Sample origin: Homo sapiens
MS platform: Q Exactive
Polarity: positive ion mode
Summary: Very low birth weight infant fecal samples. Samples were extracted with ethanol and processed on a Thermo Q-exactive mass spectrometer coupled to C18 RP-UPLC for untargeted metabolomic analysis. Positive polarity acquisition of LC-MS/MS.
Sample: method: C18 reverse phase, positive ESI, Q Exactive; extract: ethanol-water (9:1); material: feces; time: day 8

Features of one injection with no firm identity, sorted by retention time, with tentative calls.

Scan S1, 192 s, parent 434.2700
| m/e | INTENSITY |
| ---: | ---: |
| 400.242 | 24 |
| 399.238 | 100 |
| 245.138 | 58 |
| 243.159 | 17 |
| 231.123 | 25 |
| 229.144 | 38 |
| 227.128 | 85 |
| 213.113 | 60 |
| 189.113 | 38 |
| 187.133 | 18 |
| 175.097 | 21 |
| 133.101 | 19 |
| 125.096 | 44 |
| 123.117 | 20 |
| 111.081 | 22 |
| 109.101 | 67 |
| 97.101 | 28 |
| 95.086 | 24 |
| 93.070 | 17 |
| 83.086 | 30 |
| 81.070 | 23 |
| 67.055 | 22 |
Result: Small ions: 133.101 C10H13+, 123.117 C9H15+, 109.101 C8H13+, 97.101 C7H13+, 95.086 C7H11+, 93.070 C7H9+, 83.086 C6H11+, 81.070 C6H9+, 67.055 C5H7+.

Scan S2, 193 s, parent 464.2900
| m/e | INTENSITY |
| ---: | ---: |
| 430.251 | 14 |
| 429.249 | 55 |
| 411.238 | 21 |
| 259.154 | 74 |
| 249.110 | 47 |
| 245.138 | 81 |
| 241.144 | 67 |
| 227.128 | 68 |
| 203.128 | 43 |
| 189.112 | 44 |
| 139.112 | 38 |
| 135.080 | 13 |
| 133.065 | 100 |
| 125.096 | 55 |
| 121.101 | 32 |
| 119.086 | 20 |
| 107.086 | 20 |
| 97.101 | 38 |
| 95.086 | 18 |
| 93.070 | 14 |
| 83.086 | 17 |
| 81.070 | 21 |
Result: Small ions: 121.101 C9H13+, 119.086 C9H11+, 107.086 C8H11+, 97.101 C7H13+, 95.086 C7H11+, 93.070 C7H9+, 83.086 C6H11+, 81.070 C6H9+.

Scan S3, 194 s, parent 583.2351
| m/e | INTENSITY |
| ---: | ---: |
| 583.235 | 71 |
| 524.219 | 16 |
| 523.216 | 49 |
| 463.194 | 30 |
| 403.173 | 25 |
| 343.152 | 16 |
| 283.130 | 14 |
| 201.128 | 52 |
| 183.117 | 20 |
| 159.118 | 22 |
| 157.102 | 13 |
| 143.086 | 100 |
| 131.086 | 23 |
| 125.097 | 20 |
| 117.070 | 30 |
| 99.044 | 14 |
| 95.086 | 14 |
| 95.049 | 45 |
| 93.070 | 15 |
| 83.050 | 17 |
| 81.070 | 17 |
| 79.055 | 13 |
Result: Ion formula probably C26H40NaO13+. (p = 0.74).
Peak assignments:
- 79.055 = C6H7+
- 81.070 = C6H9+
- 83.050 = C5H7O+
- 93.070 = C7H9+
- 95.049 = C6H7O+
- 95.086 = C7H11+
- 99.044 = C5H7O2+
- 117.070 = C9H9+
- 125.097 = C8H13O+
- 131.086 = C10H11+
- 143.086 = C11H11+
- 157.102 = C12H13+
- 159.118 = C12H15+
- 183.117 = C14H15+
- 201.128 = C14H17O+
- 283.130 = C16H20NaO3+
- 343.152 = C18H24NaO5+
- 403.173 = C20H28NaO7+ (loss of C6H12O6)
- 523.216 = C24H36NaO11+ (loss of C2H4O2)
- 583.235 = precursor

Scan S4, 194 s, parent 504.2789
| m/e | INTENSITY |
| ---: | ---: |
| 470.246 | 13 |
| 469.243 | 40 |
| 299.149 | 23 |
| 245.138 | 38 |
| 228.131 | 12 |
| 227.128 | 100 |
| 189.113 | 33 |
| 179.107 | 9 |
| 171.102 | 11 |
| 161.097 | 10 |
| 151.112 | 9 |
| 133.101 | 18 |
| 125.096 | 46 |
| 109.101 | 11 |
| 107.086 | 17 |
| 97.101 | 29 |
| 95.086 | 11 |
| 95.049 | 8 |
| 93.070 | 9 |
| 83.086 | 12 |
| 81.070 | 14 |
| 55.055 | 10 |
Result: Ion C24H42NO10+, likely [M+NH4]+ of C24H38O10; structure open. This scan alone may not settle the call. (p = 0.81).
Peak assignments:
- 55.055 = C4H7+
- 81.070 = C6H9+
- 83.086 = C6H11+
- 93.070 = C7H9+
- 95.049 = C6H7O+
- 95.086 = C7H11+
- 97.101 = C7H13+
- 107.086 = C8H11+
- 109.101 = C8H13+
- 125.096 = C8H13O+
- 133.101 = C10H13+
- 151.112 = C10H15O+
- 161.097 = C11H13O+
- 171.102 = C9H15O3+
- 179.107 = C11H15O2+
- 189.113 = C9H17O4+
- 227.128 = C12H19O4+
- 245.138 = C12H21O5+
- 299.149 = C15H23O6+
- 469.243 = C24H37O9+ (loss of H2O + NH3)

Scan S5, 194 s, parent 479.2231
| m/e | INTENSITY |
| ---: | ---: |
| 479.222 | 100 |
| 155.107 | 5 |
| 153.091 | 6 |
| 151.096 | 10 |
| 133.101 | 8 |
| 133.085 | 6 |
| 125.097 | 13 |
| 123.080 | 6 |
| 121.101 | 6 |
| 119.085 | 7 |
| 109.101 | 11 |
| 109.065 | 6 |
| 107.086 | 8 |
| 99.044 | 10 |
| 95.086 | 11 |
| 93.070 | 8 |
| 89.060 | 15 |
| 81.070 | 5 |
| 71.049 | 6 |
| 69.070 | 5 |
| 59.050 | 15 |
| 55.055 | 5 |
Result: Ion formula probably C23H36NaO9+. Another ion of the same compound would help confirm this. (p = 0.58).
Peak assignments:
- 55.055 = C4H7+
- 59.050 = C3H7O+
- 69.070 = C5H9+
- 71.049 = C4H7O+
- 81.070 = C6H9+
- 89.060 = C4H9O2+
- 93.070 = C7H9+
- 95.086 = C7H11+
- 99.044 = C5H7O2+
- 107.086 = C8H11+
- 109.065 = C7H9O+
- 109.101 = C8H13+
- 119.085 = C9H11+
- 121.101 = C9H13+
- 123.080 = C8H11O+
- 125.097 = C8H13O+
- 133.085 = C6H13O3+
- 133.101 = C10H13+
- 151.096 = C6H15O4+
- 153.091 = C9H13O2+
- 155.107 = C9H15O2+
- 479.222 = precursor

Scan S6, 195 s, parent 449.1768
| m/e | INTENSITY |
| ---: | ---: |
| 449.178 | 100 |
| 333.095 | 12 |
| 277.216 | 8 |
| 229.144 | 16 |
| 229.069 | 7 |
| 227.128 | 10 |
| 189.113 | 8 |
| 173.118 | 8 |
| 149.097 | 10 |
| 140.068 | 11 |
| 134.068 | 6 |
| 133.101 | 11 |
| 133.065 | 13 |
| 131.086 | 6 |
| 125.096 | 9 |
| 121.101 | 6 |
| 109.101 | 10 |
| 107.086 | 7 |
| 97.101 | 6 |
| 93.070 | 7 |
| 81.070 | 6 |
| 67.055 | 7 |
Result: Ion C21H30NaO9+, likely [M+Na]+ of C21H30O9; structure open. Another ion of the same compound would help confirm this. (p = 0.73).
Peak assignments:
- 67.055 = C5H7+
- 81.070 = C6H9+
- 93.070 = C7H9+
- 97.101 = C7H13+
- 107.086 = C8H11+
- 109.101 = C8H13+
- 121.101 = C9H13+
- 125.096 = C8H13O+
- 131.086 = C10H11+
- 133.065 = C9H9O+
- 133.101 = C10H13+
- 149.097 = C10H13O+
- 173.118 = C9H17O3+
- 189.113 = C9H17O4+
- 227.128 = C12H19O4+
- 229.069 = C8H14NaO6+
- 229.144 = C12H21O4+
- 277.216 = C18H29O2+ (loss of C3HNaO7)
- 333.095 = C15H18NaO7+ (loss of C6H12O2)
- 449.178 = precursor

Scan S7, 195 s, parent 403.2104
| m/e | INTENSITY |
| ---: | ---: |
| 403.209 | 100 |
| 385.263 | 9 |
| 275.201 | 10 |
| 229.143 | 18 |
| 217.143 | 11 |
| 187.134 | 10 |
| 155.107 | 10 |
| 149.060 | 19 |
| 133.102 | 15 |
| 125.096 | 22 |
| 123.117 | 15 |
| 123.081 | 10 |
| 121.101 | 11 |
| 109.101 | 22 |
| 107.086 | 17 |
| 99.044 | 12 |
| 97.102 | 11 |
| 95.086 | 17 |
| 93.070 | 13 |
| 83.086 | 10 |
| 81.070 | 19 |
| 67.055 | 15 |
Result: A weak lead: MG 18:5;O2, C21H32O6, [M+Na]+. Another ion of the same compound would help confirm this. (p = 0.68).
Peak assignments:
- 67.055 = C5H7+
- 81.070 = C6H9+
- 83.086 = C6H11+
- 93.070 = C7H9+
- 95.086 = C7H11+
- 97.102 = C7H13+
- 99.044 = C5H7O2+
- 107.086 = C8H11+
- 109.101 = C8H13+
- 121.101 = C9H13+
- 123.081 = C8H11O+
- 123.117 = C9H15+
- 125.096 = C8H13O+
- 133.102 = C10H13+
- 149.060 = C9H9O2+
- 155.107 = C9H15O2+
- 187.134 = C10H19O3+
- 217.143 = C11H21O4+ (loss of C10H11NaO2)
- 229.143 = C12H21O4+ (loss of C9H11NaO2)
- 275.201 = C18H27O2+ (loss of C3H5NaO4)
- 403.209 = precursor

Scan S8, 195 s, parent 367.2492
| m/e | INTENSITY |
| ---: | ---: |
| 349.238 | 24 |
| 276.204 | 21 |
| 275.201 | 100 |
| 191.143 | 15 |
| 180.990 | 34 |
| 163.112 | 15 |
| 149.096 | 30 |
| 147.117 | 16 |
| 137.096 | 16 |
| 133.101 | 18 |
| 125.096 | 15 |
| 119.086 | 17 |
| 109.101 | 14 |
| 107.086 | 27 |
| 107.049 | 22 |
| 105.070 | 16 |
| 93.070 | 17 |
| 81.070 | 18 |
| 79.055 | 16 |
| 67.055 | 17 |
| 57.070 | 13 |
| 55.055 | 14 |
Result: A weak lead: MG 18:4;O, C21H34O5, [M+H]+. (p = 0.68).
Peak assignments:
- 55.055 = C4H7+
- 57.070 = C4H9+
- 67.055 = C5H7+
- 79.055 = C6H7+
- 81.070 = C6H9+
- 93.070 = C7H9+
- 105.070 = C8H9+
- 107.049 = C7H7O+
- 107.086 = C8H11+
- 109.101 = C8H13+
- 119.086 = C9H11+
- 125.096 = C8H13O+
- 133.101 = C10H13+
- 137.096 = C9H13O+
- 147.117 = C11H15+
- 149.096 = C10H13O+
- 163.112 = C11H15O+
- 191.143 = C13H19O+ (loss of C8H16O4)
- 275.201 = C18H27O2+ (loss of C3H8O3)
- 349.238 = C21H33O4+ (loss of H2O)

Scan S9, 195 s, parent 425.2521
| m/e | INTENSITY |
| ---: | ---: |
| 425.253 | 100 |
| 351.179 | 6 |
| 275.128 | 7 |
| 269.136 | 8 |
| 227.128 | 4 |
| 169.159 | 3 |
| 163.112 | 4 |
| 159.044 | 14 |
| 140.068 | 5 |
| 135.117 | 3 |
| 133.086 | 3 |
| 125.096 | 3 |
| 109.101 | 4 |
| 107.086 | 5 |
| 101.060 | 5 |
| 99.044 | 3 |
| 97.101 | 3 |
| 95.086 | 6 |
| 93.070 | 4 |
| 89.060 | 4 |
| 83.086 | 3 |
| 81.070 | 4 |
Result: Ion formula probably C23H37O7+. This scan alone may not settle the call. (p = 0.73).
Peak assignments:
- 81.070 = C6H9+
- 83.086 = C6H11+
- 89.060 = C4H9O2+
- 93.070 = C7H9+
- 95.086 = C7H11+
- 97.101 = C7H13+
- 99.044 = C5H7O2+
- 101.060 = C5H9O2+
- 107.086 = C8H11+
- 109.101 = C8H13+
- 125.096 = C8H13O+
- 133.086 = C6H13O3+
- 135.117 = C10H15+
- 159.044 = C10H7O2+
- 163.112 = C11H15O+
- 169.159 = C11H21O+
- 227.128 = C12H19O4+ (loss of C11H18O3)
- 351.179 = C19H27O6+ (loss of C4H10O)
- 425.253 = precursor

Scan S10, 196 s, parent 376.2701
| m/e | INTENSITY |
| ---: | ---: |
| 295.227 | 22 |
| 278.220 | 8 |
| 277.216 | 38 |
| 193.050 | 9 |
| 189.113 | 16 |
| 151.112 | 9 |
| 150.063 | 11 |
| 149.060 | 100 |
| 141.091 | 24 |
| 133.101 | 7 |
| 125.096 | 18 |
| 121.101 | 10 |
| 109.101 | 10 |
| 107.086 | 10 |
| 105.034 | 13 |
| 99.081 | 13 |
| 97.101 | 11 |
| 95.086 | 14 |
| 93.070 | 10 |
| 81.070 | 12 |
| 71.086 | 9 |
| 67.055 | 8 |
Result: Ion C19H38NO6+, likely [M+NH4]+ of C19H34O6; structure open. (p = 0.72).
Peak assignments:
- 67.055 = C5H7+
- 71.086 = C5H11+
- 81.070 = C6H9+
- 93.070 = C7H9+
- 95.086 = C7H11+
- 97.101 = C7H13+
- 99.081 = C6H11O+
- 105.034 = C7H5O+
- 107.086 = C8H11+
- 109.101 = C8H13+
- 121.101 = C9H13+
- 125.096 = C8H13O+
- 133.101 = C10H13+
- 141.091 = C8H13O2+
- 149.060 = C9H9O2+
- 151.112 = C10H15O+
- 189.113 = C9H17O4+ (loss of C10H21NO2)
- 277.216 = C18H29O2+ (loss of CH9NO4)
- 295.227 = C18H31O3+ (loss of CH7NO3)

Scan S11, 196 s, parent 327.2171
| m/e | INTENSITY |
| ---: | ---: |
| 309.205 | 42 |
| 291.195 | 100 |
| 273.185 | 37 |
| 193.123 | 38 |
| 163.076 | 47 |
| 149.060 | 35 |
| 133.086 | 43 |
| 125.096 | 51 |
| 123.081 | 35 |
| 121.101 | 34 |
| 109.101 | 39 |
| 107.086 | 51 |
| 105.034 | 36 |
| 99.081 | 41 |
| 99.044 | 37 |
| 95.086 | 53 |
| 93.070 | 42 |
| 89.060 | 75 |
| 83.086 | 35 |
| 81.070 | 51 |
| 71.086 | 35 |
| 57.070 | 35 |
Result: Ion C18H31O5+, likely [M+H]+ of C18H30O5; structure open. This scan alone may not settle the call. (p = 0.76).
Peak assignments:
- 57.070 = C4H9+
- 71.086 = C5H11+
- 81.070 = C6H9+
- 83.086 = C6H11+
- 93.070 = C7H9+
- 95.086 = C7H11+
- 99.044 = C5H7O2+
- 99.081 = C6H11O+
- 105.034 = C7H5O+
- 107.086 = C8H11+
- 109.101 = C8H13+
- 121.101 = C9H13+
- 123.081 = C8H11O+
- 125.096 = C8H13O+
- 149.060 = C9H9O2+ (loss of C9H22O3)
- 163.076 = C10H11O2+ (loss of C8H20O3)
- 193.123 = C12H17O2+ (loss of C6H14O3)
- 273.185 = C18H25O2+ (loss of 3 H2O)
- 291.195 = C18H27O3+ (loss of 2 H2O)
- 309.205 = C18H29O4+ (loss of H2O)

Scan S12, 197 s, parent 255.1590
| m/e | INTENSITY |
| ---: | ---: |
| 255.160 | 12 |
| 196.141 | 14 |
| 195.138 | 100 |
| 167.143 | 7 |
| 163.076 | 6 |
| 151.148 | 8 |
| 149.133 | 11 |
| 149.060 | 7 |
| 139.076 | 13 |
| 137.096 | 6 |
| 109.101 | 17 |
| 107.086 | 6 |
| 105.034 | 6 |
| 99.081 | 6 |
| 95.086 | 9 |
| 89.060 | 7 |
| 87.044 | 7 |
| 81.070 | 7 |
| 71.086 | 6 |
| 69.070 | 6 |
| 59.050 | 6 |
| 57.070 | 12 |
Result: Ion C14H23O4+, likely [M+H]+ of C14H22O4; structure open. (p = 0.86).
Peak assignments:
- 57.070 = C4H9+ (loss of C10H14O4)
- 59.050 = C3H7O+ (loss of C11H16O3)
- 69.070 = C5H9+ (loss of C9H14O4)
- 71.086 = C5H11+ (loss of C9H12O4)
- 81.070 = C6H9+ (loss of C8H14O4)
- 87.044 = C4H7O2+ (loss of C10H16O2)
- 95.086 = C7H11+ (loss of C7H12O4)
- 99.081 = C6H11O+ (loss of C8H12O3)
- 105.034 = C7H5O+ (loss of C7H18O3)
- 107.086 = C8H11+ (loss of C6H12O4)
- 109.101 = C8H13+ (loss of C6H10O4)
- 137.096 = C9H13O+ (loss of C5H10O3)
- 139.076 = C8H11O2+ (loss of C6H12O2)
- 149.133 = C11H17+ (loss of C3H6O4)
- 151.148 = C11H19+ (loss of C3H4O4)
- 167.143 = C11H19O+ (loss of C3H4O3)
- 195.138 = C12H19O2+ (loss of C2H4O2)
- 255.160 = precursor

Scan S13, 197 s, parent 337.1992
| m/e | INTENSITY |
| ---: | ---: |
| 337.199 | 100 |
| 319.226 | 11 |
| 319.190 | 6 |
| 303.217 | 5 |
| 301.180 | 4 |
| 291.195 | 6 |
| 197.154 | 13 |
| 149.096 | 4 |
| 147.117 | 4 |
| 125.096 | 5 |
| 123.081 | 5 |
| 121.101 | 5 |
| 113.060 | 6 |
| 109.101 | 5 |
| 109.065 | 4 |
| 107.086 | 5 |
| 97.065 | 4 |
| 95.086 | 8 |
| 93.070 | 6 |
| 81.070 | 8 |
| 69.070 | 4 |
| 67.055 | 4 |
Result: Composition C19H29O5+; not identified further. This scan alone may not settle the call. (p = 0.93).
Peak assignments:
- 67.055 = C5H7+
- 69.070 = C5H9+
- 81.070 = C6H9+
- 93.070 = C7H9+
- 95.086 = C7H11+
- 97.065 = C6H9O+
- 107.086 = C8H11+
- 109.065 = C7H9O+
- 109.101 = C8H13+
- 113.060 = C6H9O2+
- 121.101 = C9H13+
- 123.081 = C8H11O+
- 125.096 = C8H13O+
- 147.117 = C11H15+ (loss of C8H14O5)
- 149.096 = C10H13O+ (loss of C9H16O4)
- 197.154 = C12H21O2+ (loss of C7H8O3)
- 291.195 = C18H27O3+ (loss of CH2O2)
- 301.180 = C19H25O3+ (loss of 2 H2O)
- 319.190 = C19H27O4+ (loss of H2O)
- 337.199 = precursor

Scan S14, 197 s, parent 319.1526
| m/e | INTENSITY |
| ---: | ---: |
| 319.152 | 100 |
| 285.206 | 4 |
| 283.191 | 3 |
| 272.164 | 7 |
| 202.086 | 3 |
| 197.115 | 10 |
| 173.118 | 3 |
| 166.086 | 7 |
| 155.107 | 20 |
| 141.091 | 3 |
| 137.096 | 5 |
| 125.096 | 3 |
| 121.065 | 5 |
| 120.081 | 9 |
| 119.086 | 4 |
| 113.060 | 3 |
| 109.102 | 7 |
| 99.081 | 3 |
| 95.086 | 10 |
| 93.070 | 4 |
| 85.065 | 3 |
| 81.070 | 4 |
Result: Small ions: 120.081 C8H10N+, 119.086 C9H11+, 109.102 C8H13+, 95.086 C7H11+, 93.070 C7H9+, 81.070 C6H9+. Often a marker: 120.081 (phenylalanine immonium); isomers are possible.

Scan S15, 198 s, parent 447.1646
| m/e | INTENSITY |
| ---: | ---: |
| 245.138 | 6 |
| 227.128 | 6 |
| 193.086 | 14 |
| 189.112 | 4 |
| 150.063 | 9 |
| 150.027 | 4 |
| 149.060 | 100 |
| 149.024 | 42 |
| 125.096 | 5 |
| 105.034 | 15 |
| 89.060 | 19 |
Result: Ion formula probably C23H27O9+. (p = 0.60).
Peak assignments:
- 89.060 = C4H9O2+
- 105.034 = C7H5O+
- 125.096 = C8H13O+
- 149.024 = C8H5O3+
- 149.060 = C9H9O2+
- 189.112 = C9H17O4+
- 193.086 = C11H13O3+
- 227.128 = C12H19O4+
- 245.138 = C12H21O5+
